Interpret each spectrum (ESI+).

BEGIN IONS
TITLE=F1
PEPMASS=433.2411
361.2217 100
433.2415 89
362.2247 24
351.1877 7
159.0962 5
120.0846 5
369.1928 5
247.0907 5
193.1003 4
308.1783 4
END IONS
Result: Tentative composition C19H38NaO9+. (p = 0.86). RT = 255 s.
Ranked candidates for C19H38O9 [M+Na]+: CCCCOCCOCCOCCOCCOCCOCCOCCC(=O)O 0.22; not listed 0.78

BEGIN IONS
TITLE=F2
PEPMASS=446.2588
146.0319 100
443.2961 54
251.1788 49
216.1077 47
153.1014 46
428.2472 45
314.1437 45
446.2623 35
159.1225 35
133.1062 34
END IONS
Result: Losses from the precursor: H2O to 428.2472. Formula: undetermined. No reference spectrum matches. RT = 320 s

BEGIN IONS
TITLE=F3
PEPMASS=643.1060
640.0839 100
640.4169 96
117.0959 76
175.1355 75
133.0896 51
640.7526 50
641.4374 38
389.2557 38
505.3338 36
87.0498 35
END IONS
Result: Formula: undetermined. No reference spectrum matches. RT = 535 s

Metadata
Sample origin: Mus musculus
Instrument: impact
Preparation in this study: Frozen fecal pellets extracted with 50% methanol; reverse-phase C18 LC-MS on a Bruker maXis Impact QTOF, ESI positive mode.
Latitude and longitude as deposited: 32.84 N, 117.26 W
Material: feces
Time: day 0 post-infection
Method: LC-MS C18 positive ESI, maXis Impact
Extract: 50% methanol
Infection phase: pre
Health: healthy
Treatment: uninfected control
Keywords: Chagas, fecal, Trypanosoma cruzi
Accession: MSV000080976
